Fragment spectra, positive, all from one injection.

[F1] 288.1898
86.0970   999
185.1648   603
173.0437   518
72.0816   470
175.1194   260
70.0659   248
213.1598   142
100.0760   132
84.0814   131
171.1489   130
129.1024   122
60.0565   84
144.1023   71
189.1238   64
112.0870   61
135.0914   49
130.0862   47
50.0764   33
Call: Low-mass fragments fit 112.0870 C5H10N3+, 86.0970 C5H12N+, 84.0814 C5H10N+. Retention time: 0.6 min.

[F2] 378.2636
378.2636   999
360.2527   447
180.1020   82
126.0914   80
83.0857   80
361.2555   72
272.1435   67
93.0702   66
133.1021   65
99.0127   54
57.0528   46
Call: The ion is C22H36NO4+. Retention time: 3.4 min.

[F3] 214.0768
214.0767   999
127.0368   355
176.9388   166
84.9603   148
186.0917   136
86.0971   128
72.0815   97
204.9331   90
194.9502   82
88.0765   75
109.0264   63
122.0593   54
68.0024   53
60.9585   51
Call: Low-mass fragments fit 86.0971 C5H12N+, 72.0815 C4H10N+. Retention time: 1.7 min.

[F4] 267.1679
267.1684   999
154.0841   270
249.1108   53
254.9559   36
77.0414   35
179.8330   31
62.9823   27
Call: C12H24N2NaO3+; most likely C12H24N2O3 as [M+Na]+. No structure assigned. Likely class: Carboxylic acids and derivatives. Retention time: 3.0 min.
Structure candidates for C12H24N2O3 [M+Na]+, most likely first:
- Leucylleucine, CC(C)CC(N)C(=O)NC(CC(C)C)C(=O)O 0.30
- none of these 0.70
Peak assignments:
- 154.0841 C6H13NNaO2+ loss of C6H11NO
- 267.1684 precursor

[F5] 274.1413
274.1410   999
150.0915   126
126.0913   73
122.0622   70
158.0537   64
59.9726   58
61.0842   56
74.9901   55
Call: The ion is C14H21NNaO3+. This ion alone may not settle the call. Retention time: 3.2 min.

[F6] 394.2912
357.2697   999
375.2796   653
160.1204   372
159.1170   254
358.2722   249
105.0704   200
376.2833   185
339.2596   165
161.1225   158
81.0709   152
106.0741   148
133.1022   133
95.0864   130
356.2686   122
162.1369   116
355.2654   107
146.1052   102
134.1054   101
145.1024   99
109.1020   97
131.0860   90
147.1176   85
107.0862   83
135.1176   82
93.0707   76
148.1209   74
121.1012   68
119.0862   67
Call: Low-mass fragments fit 159.1170 C12H15+, 147.1176 C11H15+, 135.1176 C10H15+, 131.0860 C10H11+, 121.1012 C9H13+, 119.0862 C9H11+, 109.1020 C8H13+, 107.0862 C8H11+, 105.0704 C8H9+. Retention time: 5.2 min.

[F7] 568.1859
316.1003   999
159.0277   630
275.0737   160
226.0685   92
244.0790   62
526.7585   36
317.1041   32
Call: Not annotated. Retention time: 0.4 min.

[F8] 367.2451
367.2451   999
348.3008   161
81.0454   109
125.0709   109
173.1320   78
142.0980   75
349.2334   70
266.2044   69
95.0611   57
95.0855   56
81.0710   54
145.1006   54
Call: Best ion formula, uncertain: C19H36NaO5+. This ion alone may not settle the call. Retention time: 5.6 min.

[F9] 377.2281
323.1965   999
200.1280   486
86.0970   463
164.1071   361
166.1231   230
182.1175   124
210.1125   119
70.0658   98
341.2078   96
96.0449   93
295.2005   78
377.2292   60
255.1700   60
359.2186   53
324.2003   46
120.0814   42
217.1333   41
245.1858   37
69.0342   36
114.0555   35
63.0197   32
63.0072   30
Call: C17H33N2O7+; most likely C17H32N2O7 as [M+H]+. No structure assigned. Retention time: 3.1 min.
Peak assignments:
- 70.0658 C4H8N+
- 86.0970 C5H12N+
- 96.0449 C5H6NO+
- 120.0814 C8H10N+
- 164.1071 C10H14NO+
- 166.1231 C10H16NO+
- 182.1175 C10H16NO2+ loss of C7H17NO5
- 200.1280 C10H18NO3+ loss of C7H15NO4
- 255.1700 C13H23N2O3+ loss of C4H10O4
- 323.1965 C17H27N2O4+ loss of 3 H2O
- 341.2078 C17H29N2O5+ loss of 2 H2O
- 359.2186 C17H31N2O6+ loss of H2O
- 377.2292 precursor

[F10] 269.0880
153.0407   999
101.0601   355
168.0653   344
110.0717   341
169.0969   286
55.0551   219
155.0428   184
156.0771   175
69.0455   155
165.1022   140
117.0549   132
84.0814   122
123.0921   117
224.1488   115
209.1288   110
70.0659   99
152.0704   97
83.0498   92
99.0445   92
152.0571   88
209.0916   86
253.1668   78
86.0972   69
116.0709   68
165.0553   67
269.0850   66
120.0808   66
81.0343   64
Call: Best ion formula, uncertain: C10H13N4O5+. This ion alone may not settle the call. Retention time: 0.5 min.
Peak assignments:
- 55.0551 C4H7+
- 69.0455 C3H5N2+
- 70.0659 C4H8N+ loss of C6H5N3O5
- 81.0343 C5H5O+ loss of C5H8N4O4
- 83.0498 C5H7O+ loss of C5H6N4O4
- 84.0814 C5H10N+ loss of C5H3N3O5
- 99.0445 C5H7O2+ loss of C5H6N4O3
- 101.0601 C5H9O2+ loss of C5H4N4O3
- 110.0717 C5H8N3+ loss of C5H5NO5
- 116.0709 C5H10NO2+ loss of C5H3N3O3
- 117.0549 C5H9O3+ loss of C5H4N4O2
- 120.0808 C8H10N+ loss of C2H3N3O5
- 123.0921 C7H11N2+ loss of C3H2N2O5
- 152.0704 C8H10NO2+ loss of C2H3N3O3
- 153.0407 C5H5N4O2+ loss of C5H8O3
- 156.0771 C6H10N3O2+ loss of C4H3NO3
- 165.1022 C9H13N2O+ loss of CN2O4
- 168.0653 C8H10NO3+ loss of C2H3N3O2
- 169.0969 C8H13N2O2+ loss of C2N2O3

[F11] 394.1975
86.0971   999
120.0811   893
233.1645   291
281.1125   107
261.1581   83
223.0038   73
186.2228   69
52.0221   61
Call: [M+H]+ of C19H27N3O6; a weak lead is Ile-Phe-Asp, CCC(C)C(N)C(=O)NC(Cc1ccccc1)C(=O)NC(CC(=O)O)C(=O)O or something close to it. Likely class: Carboxylic acids and derivatives. Retention time: 2.1 min.
Structure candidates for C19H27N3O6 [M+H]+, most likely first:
- Ile-Phe-Asp, CCC(C)C(N)C(=O)NC(Cc1ccccc1)C(=O)NC(CC(=O)O)C(=O)O 0.51
- Leu-Phe-Asp, CC(C)CC(N)C(=O)NC(Cc1ccccc1)C(=O)NC(CC(=O)O)C(=O)O 0.09
- none of these 0.40
Peak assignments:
- 86.0971 C5H12N+
- 120.0811 C8H10N+
- 233.1645 C14H21N2O+ loss of C5H7NO5

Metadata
Organism: Rattus norvegicus
MS platform: Q Exactive
Time: time point 3
Extract: methanol-water methanol-water (1:1)
Latitude and longitude as deposited: 42.06 N, 87.67 W
Treatment: control diet
Sleep: ad libitum
Strain: Sprague Dawley
Method: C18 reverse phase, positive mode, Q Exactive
Material: feces
Title: ONR Primary - Stool and Plasma
Keywords: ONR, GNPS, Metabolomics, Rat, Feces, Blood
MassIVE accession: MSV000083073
